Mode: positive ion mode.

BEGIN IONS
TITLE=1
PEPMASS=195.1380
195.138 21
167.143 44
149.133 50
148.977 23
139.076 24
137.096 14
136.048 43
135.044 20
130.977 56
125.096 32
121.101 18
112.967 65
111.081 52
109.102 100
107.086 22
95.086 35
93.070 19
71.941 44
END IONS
Losses from the precursor: CO to 167.143, CH2O2 to 149.133, C4H8 to 139.076. Fragment formulas: 167.143 C11H19O+, 149.133 C11H17+, 111.081 C7H11O+, 109.102 C8H13+. C12H19O2+; most likely C12H18O2 as [M+H]+. No structure assigned. (p = 0.78). Retention 638 s.

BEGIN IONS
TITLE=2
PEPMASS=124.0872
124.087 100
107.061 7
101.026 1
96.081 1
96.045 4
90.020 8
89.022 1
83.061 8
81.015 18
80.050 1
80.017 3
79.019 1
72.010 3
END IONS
Losses from the precursor: NH3 to 107.061. Peaks explained: 107.061 C6H7N2+, 83.061 C4H7N2+, 80.050 C5H6N+. Composition C6H10N3+; not identified further. Retention 644 s.

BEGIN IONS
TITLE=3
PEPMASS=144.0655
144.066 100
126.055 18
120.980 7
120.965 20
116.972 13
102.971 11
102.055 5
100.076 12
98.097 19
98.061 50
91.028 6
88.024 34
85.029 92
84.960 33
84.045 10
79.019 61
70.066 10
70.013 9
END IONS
Losses from the precursor: H2O to 126.055, CO2 to 100.076, CH2O2 to 98.061, C2H2O3 to 70.066. Best ion formula, uncertain: C6H10NO3+. Possibly formed in the source. (p = 0.85). Retention 636 s.

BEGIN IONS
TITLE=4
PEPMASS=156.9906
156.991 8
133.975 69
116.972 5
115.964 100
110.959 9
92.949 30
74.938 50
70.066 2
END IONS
Reads as inorganic or metal-containing ion. (p = 0.80). Retention 639 s.

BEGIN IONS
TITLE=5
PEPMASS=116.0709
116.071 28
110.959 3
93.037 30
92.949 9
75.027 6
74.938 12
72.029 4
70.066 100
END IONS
Losses from the precursor: CH2O2 to 70.066. [M+H]+ of C5H9NO2, probably Proline, O=C(O)C1CCCN1. (p = 0.80). Retention 646 s.
Candidates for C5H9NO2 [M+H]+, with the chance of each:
Proline, O=C(O)C1CCCN1 (80%)
something else (20%)

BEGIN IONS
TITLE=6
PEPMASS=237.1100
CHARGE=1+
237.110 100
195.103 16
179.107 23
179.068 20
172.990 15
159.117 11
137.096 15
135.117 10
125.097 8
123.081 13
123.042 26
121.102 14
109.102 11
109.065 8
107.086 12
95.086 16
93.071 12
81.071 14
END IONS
C11H18NaO4+; most likely C11H18O4 as [M+Na]+. No structure assigned. (p = 0.78). Retention 647 s.

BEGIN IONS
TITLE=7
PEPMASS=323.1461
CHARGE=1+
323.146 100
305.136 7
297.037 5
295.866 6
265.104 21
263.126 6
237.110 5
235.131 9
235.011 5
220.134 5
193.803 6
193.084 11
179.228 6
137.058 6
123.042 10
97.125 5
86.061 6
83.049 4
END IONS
Losses from the precursor: H2O to 305.136, C2H4O2 to 263.126. Composition C15H24NaO6+; not identified further. This scan alone may not settle the call. Retention 634 s.

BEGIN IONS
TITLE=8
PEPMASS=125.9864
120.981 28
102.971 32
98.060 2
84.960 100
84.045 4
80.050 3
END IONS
Probably not a sample metabolite as such: calcium adduct ion, CaC3H4NO2+. (p = 0.65). Retention 634 s.

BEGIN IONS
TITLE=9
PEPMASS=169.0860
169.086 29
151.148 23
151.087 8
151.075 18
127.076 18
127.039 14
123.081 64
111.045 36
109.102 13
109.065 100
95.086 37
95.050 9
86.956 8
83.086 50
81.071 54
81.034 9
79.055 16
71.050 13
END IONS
Losses from the precursor: CH2O2 to 123.081, C2H4O2 to 109.065, C2H2O3 to 95.086, C3H2O3 to 83.086. Composition C9H13O3+; not identified further. This scan alone may not settle the call. (p = 0.98). Retention 638 s.
Candidates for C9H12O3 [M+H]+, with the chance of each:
3-methyl-2-(3-oxobutyl)-2H-furan-5-one, CC(=O)CCC1OC(=O)C=C1C (17%)
Epoxyoxophorone, CC1(C)CC(=O)C2OC2(C)C1=O (4%)
2-(3-oxobutyl)cyclopentane-1,3-dione, CC(=O)CCC1C(=O)CCC1=O (3%)
something else (76%)

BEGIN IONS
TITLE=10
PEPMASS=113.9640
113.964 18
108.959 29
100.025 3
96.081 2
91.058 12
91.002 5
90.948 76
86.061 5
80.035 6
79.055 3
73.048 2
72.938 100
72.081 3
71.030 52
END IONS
Probably not a sample metabolite as such: iron adduct ion, FeC2H4NO+. (p = 0.97). Retention 642 s.

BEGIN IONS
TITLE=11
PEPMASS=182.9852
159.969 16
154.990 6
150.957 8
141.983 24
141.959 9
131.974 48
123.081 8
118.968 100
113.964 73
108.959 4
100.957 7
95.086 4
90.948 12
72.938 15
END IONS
Reads as inorganic or metal-containing ion. (p = 0.80). Retention 636 s.

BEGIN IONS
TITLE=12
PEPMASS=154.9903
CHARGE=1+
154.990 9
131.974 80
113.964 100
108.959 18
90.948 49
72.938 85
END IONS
Reads as inorganic or metal-containing ion. (p = 0.80). Retention 641 s.

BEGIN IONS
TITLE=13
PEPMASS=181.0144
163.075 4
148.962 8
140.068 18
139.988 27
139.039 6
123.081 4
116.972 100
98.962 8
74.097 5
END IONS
Reads as inorganic or metal-containing ion. (p = 0.80). Retention 653 s.

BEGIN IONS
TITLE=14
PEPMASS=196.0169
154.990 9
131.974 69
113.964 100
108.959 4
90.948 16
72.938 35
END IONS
Reads as inorganic or metal-containing ion. (p = 0.80). Retention 641 s.

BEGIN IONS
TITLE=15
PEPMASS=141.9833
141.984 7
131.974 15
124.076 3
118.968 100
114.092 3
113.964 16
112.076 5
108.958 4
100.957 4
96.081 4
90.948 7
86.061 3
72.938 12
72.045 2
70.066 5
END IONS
Probably not a sample metabolite as such: chromium adduct ion, CrC2H6N2O2+. (p = 0.60). Retention 640 s.

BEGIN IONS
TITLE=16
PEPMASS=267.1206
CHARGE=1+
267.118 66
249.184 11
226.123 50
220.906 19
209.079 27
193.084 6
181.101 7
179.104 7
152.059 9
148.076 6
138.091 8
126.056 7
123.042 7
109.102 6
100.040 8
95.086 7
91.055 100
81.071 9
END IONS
Small ions: 100.040 C4H6NO2+, 91.055 C7H7+, 81.071 C6H9+. Possible markers: 91.055 (benzyl or tropylium). Retention 654 s.

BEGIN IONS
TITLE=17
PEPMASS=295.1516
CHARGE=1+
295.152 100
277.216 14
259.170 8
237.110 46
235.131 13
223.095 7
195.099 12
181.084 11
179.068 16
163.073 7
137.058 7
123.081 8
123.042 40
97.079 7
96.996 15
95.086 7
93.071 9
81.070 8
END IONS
Losses from the precursor: C2H4O2 to 235.131. Small ions: 123.081 C8H11O+, 93.071 C7H9+, 81.070 C6H9+. Retention 644 s.

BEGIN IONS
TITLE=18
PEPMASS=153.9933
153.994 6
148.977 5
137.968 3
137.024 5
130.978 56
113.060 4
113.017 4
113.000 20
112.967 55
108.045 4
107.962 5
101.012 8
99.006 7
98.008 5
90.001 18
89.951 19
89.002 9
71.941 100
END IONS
Reads as inorganic or metal-containing ion. (p = 0.80). Retention 642 s.

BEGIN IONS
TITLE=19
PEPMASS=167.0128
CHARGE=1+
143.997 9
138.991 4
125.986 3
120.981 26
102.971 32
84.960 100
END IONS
Reads as inorganic or metal-containing ion. (p = 0.80). Retention 645 s.

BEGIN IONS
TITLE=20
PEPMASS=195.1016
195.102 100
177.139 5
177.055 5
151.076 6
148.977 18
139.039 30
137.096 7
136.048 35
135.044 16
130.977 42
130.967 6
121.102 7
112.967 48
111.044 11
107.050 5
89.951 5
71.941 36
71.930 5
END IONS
Losses from the precursor: C4H8 to 139.039, C2H2O3 to 121.102. Peaks explained: 139.039 C7H7O3+, 137.096 C9H13O+, 135.044 C8H7O2+, 111.044 C6H7O2+. C11H15O3+; most likely C11H14O3 as [M+H]+. No structure assigned. Retention 630 s.

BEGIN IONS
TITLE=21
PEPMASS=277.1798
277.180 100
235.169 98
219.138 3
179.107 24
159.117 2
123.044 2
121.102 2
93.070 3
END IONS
Losses from the precursor: C2H2O to 235.169. Assigned ions: 235.169 C15H23O2+, 179.107 C11H15O2+. C17H25O3+; most likely C17H24O3 as [M+H]+. No structure assigned. (p = 0.73). Retention 650 s.
Candidates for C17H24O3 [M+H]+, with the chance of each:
(3,6-ditert-butyl-2-formylphenyl) acetate, CC(=O)Oc1c(C(C)(C)C)ccc(C(C)(C)C)c1C=O (9%)
(2,6-ditert-butyl-4-formylphenyl) acetate, CC(=O)Oc1c(C(C)(C)C)cc(C=O)cc1C(C)(C)C (4%)
CC(=O)OC=C1C=C(C(C)(C)C)C(=O)C(C(C)(C)C)=C1 (3%)
something else (84%)

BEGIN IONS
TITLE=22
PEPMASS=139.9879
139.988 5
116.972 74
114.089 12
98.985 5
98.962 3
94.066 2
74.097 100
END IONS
Reads as inorganic or metal-containing ion. This scan alone may not settle the call. (p = 0.78). Retention 631 s.

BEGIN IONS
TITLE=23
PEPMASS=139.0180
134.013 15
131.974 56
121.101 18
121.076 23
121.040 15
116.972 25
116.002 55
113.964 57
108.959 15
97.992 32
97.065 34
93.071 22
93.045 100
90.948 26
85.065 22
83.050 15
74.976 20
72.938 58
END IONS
Reads as inorganic or metal-containing ion. This scan alone may not settle the call. (p = 0.77). Retention 651 s.

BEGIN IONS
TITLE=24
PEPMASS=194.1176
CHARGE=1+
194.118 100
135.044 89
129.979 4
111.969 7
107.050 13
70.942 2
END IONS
Losses from the precursor: C3H9N to 135.044. Peaks explained: 135.044 C8H7O2+, 107.050 C7H7O+. Tentatively (4-carboxyphenyl)methyl-trimethylazanium, C[N+](C)(C)Cc1ccc(C(=O)O)cc1 or a related isomer (C11H16NO2, [M]+). (p = 0.52). Retention 640 s.
Candidates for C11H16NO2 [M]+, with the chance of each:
(4-carboxyphenyl)methyl-trimethylazanium, C[N+](C)(C)Cc1ccc(C(=O)O)cc1 (49%)
(3-carboxyphenyl)methyl-trimethylazanium, C[N+](C)(C)Cc1cccc(C(=O)O)c1 (6%)
something else (45%)

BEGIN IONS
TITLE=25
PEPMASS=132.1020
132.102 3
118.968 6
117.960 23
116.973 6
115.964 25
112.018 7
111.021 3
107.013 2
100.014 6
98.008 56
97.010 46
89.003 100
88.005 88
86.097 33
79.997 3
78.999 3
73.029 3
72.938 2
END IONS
Losses from the precursor: CH2O2 to 86.097. C6H14NO2+; most likely C6H13NO2 as [M+H]+. No structure assigned. Some main peaks are unassigned, so the spectrum may be mixed. Retention 646 s.

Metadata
Instrument: Q Exactive
Study design: Streptomyces species, including clavulanic acid producers, were grown on solid media and extracted with methanol (M) or PBS. Extracts were compared by untargeted LC-MS/MS to link metabolites to biosynthetic gene clusters. Runs include overexpression and knockout strains versus wild type, several media, environmental samples, media controls and blanks.
Run type: blank
Study: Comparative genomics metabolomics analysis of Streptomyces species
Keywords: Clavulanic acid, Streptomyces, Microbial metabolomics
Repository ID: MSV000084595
